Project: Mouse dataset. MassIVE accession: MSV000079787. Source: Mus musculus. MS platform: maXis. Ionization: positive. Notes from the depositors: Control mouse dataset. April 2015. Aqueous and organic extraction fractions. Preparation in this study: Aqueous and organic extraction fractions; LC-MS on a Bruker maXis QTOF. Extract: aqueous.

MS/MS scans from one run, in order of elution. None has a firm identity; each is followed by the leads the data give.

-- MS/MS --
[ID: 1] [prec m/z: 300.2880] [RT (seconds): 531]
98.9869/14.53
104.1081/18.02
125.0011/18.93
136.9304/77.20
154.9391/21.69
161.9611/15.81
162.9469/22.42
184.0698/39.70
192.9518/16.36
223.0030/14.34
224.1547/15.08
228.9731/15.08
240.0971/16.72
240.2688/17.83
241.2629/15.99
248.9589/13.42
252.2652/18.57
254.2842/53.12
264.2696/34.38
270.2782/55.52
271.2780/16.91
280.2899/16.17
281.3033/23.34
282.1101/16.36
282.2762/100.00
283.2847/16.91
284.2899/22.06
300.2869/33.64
Losses from the precursor: H2O to 282.2762, CH2O to 270.2782. No formula scored well. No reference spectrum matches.

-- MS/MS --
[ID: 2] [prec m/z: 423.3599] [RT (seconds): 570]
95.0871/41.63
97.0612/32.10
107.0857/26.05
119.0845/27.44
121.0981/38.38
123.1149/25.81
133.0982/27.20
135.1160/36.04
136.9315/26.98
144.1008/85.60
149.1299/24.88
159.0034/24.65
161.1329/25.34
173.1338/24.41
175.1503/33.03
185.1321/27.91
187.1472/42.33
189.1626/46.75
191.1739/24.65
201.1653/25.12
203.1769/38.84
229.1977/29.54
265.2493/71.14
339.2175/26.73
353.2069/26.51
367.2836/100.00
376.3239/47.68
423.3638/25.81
Fragments with one fitting formula: 161.1329 C12H17+, 135.1160 C10H15+, 119.0845 C9H11+, 107.0857 C8H11+. No formula scored well. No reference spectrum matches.

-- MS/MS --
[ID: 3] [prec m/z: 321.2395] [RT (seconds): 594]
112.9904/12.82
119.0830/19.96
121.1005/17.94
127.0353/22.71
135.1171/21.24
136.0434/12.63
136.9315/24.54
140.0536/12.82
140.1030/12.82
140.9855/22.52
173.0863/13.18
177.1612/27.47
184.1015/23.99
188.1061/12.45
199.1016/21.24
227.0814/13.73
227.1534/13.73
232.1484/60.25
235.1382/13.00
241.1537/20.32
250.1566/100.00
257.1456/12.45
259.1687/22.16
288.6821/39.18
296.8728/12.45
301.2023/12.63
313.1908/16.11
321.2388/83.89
Fragments with one fitting formula: 121.1005 C9H13+. No formula scored well. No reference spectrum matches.

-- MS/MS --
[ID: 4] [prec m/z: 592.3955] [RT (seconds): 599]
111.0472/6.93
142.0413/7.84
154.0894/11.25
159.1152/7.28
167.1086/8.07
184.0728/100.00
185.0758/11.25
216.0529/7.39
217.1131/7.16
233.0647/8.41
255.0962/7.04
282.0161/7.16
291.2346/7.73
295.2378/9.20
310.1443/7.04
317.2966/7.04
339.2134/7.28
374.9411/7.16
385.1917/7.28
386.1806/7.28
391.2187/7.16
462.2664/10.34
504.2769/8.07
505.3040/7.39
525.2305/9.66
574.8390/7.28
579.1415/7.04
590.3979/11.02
C30H59NO8P+; most likely C30H58NO8P as [M+H]+. No structure assigned. Likely class: Glycerophospholipids.
Fragment ions: 295.2378: C15H36O3P+

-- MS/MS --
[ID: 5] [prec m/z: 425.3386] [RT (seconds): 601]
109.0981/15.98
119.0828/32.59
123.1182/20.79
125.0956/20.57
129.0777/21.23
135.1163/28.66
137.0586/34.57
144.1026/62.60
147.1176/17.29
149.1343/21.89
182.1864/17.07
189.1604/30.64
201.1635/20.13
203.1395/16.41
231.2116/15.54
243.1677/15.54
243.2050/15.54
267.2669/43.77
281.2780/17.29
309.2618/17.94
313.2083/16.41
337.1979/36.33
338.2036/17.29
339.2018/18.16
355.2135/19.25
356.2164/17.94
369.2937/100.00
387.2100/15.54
Fragments with one fitting formula: 144.1026 C7H14NO2+, 135.1163 C10H15+. No formula scored well. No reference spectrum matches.

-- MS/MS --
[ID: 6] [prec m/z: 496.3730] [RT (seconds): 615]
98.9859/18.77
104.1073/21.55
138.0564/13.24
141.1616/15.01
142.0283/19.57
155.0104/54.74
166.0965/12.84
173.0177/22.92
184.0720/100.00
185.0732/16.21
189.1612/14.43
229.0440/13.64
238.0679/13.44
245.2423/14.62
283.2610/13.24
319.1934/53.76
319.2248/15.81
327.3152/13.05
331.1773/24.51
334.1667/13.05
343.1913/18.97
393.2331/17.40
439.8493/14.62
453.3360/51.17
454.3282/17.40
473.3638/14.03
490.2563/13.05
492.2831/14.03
Ion formula probably C25H55NO6P+. This scan alone may not settle the call.

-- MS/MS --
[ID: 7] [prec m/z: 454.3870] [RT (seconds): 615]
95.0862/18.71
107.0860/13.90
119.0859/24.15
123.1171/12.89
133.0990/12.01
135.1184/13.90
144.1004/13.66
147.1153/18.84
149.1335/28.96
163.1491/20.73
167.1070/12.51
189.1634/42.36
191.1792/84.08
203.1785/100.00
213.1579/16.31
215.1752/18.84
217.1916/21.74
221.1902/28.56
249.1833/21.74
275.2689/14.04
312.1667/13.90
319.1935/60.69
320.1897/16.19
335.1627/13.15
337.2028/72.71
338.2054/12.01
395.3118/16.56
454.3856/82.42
Losses from the precursor: C3H9N to 395.3118. Fragments with one fitting formula: 123.1171 C9H15+, 119.0859 C9H11+, 107.0860 C8H11+, 95.0862 C7H11+. No formula scored well. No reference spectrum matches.

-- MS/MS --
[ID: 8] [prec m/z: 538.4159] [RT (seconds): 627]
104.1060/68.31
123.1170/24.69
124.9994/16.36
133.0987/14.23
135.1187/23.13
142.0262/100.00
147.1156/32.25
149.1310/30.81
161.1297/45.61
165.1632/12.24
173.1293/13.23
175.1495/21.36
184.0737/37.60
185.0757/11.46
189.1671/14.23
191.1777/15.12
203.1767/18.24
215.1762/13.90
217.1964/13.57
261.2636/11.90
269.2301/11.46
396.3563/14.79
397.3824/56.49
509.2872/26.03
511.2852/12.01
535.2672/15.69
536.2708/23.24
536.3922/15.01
Fragments with one fitting formula: 165.1632 C12H21+, 123.1170 C9H15+, 104.1060 C5H14NO+. Often a marker: 104.1060 (choline); isomers are possible. No formula scored well. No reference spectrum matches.

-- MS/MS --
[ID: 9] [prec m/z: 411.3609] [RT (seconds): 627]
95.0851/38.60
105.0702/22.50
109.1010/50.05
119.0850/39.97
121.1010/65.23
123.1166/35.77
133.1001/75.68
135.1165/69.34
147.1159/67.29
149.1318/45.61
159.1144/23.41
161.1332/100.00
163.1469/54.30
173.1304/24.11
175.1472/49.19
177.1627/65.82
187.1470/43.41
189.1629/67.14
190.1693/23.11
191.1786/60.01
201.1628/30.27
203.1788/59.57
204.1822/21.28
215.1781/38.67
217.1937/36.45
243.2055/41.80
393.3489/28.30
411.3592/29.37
C29H47O+; most likely C29H46O as [M+H]+. No structure assigned. Likely class: Prenol lipids.
Fragment ions: 95.0851: C7H11+; 105.0702: C8H9+; 109.1010: C8H13+; 119.0850: C9H11+; 121.1010: C9H13+; 123.1166: C9H15+; 133.1001: C10H13+; 135.1165: C10H15+; 147.1159: C11H15+; 149.1318: C11H17+; 163.1469: C12H19+; 175.1472: C13H19+; 177.1627: C13H21+; 187.1470: C14H19+; 189.1629: C14H21+; 191.1786: C14H23+; 201.1628: C15H21+; 203.1788: C15H23+; 215.1781: C16H23+; 217.1937: C16H25+; 393.3489: C29H45+ (loss of H2O); 411.3592: precursor
Possible structures for C29H46O [M+H]+ (probability): CC1(C)CCC2CCC3(C)C(=CCC4C5(C)CCC(=O)C(C)(C)C5CCC43C)C2C1 0.29; CC1CCC2(C)CCC3(C)C(=CCC4C5(C)CCC(=O)C(C)C5CCC43C)C2C1C 0.03; none of these 0.68

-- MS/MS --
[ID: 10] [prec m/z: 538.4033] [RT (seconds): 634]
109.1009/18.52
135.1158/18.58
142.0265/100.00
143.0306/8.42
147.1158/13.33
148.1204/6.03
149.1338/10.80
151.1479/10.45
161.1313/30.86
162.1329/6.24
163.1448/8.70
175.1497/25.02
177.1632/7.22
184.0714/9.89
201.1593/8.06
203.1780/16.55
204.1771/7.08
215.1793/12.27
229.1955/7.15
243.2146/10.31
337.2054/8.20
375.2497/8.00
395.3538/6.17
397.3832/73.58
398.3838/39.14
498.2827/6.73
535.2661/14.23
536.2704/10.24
Ion formula probably C31H57NO4P+. Likely class: Steroids and steroid derivatives.
Fragment ions: 109.1009: C8H13+; 135.1158: C10H15+; 142.0265: C2H9NO4P+; 147.1158: C11H15+; 151.1479: C11H19+; 161.1313: C12H17+; 177.1632: C13H21+; 203.1780: C15H23+; 215.1793: C16H23+; 229.1955: C17H25+; 397.3832: C29H49+

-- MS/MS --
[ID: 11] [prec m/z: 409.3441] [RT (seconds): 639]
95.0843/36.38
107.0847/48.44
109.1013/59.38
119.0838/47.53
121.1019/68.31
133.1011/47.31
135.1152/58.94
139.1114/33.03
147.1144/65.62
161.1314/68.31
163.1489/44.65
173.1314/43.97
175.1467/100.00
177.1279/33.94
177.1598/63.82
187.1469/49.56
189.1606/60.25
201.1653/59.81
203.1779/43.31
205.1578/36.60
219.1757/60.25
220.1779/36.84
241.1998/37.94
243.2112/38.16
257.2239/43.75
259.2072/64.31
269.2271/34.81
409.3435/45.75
Fragments with one fitting formula: 173.1314 C13H17+, 161.1314 C12H17+, 133.1011 C10H13+, 121.1019 C9H13+, 109.1013 C8H13+, 107.0847 C8H11+. No formula scored well. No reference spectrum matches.

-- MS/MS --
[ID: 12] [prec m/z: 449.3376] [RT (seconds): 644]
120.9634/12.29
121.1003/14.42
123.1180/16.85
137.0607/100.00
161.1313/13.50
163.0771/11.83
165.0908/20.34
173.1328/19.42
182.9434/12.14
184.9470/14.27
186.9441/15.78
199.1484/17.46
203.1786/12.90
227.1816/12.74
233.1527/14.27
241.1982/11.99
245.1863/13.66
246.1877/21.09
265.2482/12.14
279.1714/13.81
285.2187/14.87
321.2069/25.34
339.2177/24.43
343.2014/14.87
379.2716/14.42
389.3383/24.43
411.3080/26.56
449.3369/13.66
Ion formula probably C29H46NaO2+. Another ion of the same compound would help confirm this.

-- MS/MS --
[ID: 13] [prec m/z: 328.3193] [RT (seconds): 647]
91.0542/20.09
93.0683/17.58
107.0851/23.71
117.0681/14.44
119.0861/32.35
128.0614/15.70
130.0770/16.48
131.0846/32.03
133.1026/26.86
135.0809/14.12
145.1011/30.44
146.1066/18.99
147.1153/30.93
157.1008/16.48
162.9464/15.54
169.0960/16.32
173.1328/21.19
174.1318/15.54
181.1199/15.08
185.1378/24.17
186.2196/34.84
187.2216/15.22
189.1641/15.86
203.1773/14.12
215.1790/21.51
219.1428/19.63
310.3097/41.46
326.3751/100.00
Ion formula probably C20H42NO2+. Much of the strong signal is not assigned to this ion.

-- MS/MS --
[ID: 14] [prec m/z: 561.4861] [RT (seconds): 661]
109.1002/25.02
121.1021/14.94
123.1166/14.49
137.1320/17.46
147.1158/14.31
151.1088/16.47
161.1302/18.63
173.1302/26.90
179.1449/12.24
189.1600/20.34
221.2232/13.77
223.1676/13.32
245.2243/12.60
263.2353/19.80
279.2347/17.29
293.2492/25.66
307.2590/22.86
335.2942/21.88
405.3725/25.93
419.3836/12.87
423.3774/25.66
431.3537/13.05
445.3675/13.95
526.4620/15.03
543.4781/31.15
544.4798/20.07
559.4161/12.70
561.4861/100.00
Composition C36H65O4+; not identified further.

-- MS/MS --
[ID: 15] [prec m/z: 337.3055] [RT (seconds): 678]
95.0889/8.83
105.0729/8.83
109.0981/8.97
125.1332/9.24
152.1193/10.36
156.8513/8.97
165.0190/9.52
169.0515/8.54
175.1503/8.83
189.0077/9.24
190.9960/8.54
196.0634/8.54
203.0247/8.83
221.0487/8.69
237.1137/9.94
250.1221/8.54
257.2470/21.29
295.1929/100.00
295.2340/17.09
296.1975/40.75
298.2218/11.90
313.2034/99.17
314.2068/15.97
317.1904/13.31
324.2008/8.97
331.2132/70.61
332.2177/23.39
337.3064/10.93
Fragments with one fitting formula: 125.1332 C9H17+. No formula scored well. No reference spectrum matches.

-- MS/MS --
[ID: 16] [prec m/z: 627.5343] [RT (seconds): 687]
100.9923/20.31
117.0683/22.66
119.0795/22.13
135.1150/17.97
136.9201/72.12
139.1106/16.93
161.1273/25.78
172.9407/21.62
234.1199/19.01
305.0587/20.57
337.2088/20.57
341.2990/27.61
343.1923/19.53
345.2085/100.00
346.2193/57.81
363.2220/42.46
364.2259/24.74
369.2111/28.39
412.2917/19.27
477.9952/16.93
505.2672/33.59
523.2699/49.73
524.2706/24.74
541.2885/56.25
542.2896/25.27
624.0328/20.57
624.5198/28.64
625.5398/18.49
Ion formula probably C41H71O4+. Much of the strong signal is not assigned to this ion.

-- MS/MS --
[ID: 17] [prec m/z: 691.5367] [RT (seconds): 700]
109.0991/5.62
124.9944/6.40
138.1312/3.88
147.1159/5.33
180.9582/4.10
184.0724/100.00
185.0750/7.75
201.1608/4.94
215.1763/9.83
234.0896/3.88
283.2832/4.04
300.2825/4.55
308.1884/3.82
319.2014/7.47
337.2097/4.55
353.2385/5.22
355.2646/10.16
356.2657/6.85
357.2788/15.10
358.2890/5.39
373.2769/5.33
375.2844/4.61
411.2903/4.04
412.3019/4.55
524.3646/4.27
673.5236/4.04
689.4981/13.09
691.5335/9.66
Likely the lipid SM 32:1;O3 (C37H75N2O7P, [M+H]+).
Fragment ions: 147.1159: C11H15+; 337.2097: C18H29N2O4+; 355.2646: C24H35O2+; 357.2788: C24H37O2+; 673.5236: C37H74N2O6P+ (loss of H2O); 691.5335: precursor

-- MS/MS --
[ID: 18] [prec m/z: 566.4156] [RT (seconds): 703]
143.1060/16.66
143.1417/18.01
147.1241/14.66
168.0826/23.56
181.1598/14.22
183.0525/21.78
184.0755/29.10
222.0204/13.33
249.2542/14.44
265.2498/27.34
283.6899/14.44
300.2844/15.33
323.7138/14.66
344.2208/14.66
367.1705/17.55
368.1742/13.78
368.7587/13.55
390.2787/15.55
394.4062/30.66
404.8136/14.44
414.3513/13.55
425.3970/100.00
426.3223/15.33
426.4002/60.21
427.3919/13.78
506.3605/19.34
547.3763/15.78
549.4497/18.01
Ion formula probably C29H61NO7P+.

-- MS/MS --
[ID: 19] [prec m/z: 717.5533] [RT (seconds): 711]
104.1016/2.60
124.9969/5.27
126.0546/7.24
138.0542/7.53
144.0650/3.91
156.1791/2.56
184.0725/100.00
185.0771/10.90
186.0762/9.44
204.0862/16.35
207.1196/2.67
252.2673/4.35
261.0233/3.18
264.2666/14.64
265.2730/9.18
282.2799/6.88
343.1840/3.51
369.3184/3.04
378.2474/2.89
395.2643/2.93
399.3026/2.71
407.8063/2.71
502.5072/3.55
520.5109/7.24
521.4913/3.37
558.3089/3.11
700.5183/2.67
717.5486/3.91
Ion formula probably C39H78N2O7P+.
Fragment ions: 124.9969: C4HN2O3+; 126.0546: C6H8NO2+; 138.0542: C7H8NO2+; 252.2673: C17H34N+; 264.2666: C18H34N+; 282.2799: C18H36NO+; 717.5486: precursor
